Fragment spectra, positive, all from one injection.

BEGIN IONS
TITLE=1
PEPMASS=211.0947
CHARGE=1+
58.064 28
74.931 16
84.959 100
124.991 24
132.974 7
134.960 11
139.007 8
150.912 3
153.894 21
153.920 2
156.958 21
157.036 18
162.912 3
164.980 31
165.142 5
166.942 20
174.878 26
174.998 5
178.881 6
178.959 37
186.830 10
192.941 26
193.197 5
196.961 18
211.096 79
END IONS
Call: Ion formula probably C9H16NaO4+. This ion alone may not settle the call. Much of the strong signal is not assigned to this ion. Elutes at 4.9 min.

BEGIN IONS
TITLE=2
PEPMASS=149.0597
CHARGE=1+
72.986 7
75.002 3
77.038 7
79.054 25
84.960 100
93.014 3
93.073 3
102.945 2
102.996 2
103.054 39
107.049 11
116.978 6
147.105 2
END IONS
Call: Ion C9H9O2+, likely [M+H]+ of C9H8O2; structure open. Much of the strong signal is not assigned to this ion. Elutes at 4.2 min.

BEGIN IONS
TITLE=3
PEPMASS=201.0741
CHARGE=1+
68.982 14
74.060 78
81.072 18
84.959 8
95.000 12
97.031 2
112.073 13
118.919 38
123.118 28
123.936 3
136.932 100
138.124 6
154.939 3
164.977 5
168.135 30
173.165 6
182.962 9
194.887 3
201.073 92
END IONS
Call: No annotation. Elutes at 4.7 min.

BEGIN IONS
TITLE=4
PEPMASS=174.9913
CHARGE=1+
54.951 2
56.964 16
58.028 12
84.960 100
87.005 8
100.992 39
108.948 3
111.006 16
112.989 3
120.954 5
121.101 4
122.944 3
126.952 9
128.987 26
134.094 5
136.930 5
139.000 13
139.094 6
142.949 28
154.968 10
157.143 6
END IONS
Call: Precursor loses C2H2O3 to 100.992. Elutes at 3.9 min.

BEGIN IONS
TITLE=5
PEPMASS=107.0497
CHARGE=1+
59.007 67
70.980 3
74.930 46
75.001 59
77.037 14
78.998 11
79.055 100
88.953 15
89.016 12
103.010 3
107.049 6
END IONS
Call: Ion formula probably C7H7O+. Much of the strong signal is not assigned to this ion. Elutes at 4.2 min.

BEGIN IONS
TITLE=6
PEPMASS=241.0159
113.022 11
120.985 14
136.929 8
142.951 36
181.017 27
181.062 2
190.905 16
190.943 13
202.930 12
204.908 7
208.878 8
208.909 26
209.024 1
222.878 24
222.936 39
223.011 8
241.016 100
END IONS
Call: Likely inorganic or metal-containing ion. A better scan would help confirm this. Elutes at 3.8 min.

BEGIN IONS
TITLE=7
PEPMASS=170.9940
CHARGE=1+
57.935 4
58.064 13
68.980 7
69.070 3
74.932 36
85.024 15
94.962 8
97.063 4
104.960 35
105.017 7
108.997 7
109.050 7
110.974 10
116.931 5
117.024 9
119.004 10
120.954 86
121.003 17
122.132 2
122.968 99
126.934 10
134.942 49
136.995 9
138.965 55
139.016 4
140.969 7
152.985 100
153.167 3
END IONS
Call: Likely inorganic or metal-containing ion. Elutes at 3.9 min.

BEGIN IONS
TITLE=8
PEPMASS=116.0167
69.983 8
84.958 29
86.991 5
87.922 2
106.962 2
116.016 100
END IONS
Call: Ion formula probably C4H6NOS+. Elutes at 3.9 min.

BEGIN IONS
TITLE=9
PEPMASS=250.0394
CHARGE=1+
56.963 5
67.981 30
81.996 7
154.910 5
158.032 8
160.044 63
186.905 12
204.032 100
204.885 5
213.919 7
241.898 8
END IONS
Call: Precursor loses CH2O2 to 204.032. Formula candidates: C8H12NO6S+ (41% of fragment height). Elutes at 4.2 min.

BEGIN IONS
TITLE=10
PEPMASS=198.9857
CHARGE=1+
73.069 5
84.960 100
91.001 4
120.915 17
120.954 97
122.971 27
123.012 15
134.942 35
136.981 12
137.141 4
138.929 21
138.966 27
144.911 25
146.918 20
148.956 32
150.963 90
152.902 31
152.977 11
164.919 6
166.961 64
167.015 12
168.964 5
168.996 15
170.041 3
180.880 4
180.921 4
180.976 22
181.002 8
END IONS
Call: Likely inorganic or metal-containing ion. A better scan would help confirm this. Elutes at 5.1 min.

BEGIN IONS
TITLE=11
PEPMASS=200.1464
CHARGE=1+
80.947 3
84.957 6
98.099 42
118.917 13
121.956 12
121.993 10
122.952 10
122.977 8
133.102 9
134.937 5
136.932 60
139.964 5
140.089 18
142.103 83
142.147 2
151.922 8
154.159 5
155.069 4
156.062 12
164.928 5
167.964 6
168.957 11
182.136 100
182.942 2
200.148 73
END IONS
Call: Precursor loses H2O to 182.136. Elutes at 4.0 min.

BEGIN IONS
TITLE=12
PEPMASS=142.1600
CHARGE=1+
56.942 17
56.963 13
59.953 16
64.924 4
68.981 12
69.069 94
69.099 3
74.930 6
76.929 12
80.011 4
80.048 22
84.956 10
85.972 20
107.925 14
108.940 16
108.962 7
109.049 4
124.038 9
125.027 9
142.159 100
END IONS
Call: Ion formula probably C9H20N+. Elutes at 5.0 min.

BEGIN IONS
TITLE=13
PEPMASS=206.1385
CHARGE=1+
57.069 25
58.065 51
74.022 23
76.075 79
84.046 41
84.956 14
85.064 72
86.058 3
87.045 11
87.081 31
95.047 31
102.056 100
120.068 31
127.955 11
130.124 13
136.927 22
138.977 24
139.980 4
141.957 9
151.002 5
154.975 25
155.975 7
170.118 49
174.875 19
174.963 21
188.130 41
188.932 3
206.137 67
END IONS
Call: Precursor loses 2 H2O to 170.118. Elutes at 4.8 min.

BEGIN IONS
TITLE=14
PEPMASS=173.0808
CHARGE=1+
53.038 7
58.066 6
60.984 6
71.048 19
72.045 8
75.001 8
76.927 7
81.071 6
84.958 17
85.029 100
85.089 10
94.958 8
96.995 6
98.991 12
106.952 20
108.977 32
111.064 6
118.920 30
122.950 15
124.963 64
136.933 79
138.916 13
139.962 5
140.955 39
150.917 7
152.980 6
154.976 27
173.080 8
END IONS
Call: The ion is C8H13O4+. A better scan would help confirm this. Much of the strong signal is not assigned to this ion. Elutes at 4.3 min.

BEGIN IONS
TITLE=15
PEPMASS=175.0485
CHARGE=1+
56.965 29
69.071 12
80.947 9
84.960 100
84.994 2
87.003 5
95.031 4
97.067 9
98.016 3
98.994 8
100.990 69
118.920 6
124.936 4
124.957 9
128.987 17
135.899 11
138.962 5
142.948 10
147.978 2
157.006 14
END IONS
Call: Ion formula probably C7H8N2NaO2+. This ion alone may not settle the call. Much of the strong signal is not assigned to this ion. Elutes at 3.6 min.

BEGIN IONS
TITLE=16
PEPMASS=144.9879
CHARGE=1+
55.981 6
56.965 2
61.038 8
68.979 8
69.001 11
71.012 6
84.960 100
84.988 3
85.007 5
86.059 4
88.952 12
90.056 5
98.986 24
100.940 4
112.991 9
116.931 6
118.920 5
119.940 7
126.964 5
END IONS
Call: Likely inorganic or metal-containing ion. Elutes at 4.8 min.

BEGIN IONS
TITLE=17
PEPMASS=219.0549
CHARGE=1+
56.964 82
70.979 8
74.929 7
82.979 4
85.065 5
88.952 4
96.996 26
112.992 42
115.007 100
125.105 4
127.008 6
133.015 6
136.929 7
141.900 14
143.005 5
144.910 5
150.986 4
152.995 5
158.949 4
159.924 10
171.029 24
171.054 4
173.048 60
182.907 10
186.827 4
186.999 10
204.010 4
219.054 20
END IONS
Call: Likely calcium adduct ion: CaC7H15O5+. Elutes at 4.8 min.

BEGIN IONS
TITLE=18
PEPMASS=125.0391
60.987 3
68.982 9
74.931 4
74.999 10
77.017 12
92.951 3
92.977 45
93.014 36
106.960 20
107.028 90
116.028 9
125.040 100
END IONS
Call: Likely aluminium adduct ion: AlC2H10O4+. Elutes at 4.3 min.

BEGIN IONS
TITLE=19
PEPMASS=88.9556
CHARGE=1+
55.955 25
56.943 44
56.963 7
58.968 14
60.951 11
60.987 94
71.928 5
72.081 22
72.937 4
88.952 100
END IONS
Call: Likely inorganic or metal-containing ion. Elutes at 4.8 min.

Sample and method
Organism: Mus musculus
Acquired on: 6545 Q-TOF LC/MS
Health: ARDS (acute respiratory distress syndrome)
Treatment: LPS, no vesicle treatment
Latitude and longitude as deposited: 40.00 N, 83.02 W
Material: bronchoalveolar lavage fluid
Extract: chloroform-methanol-water (1:3:1)
Study: Untargeted metabolomics of mice BALF (treatment of ARDS with EVs)
Keywords: BALF, Mouse, ARDS, Lung inflammation, Extracellular vesicles
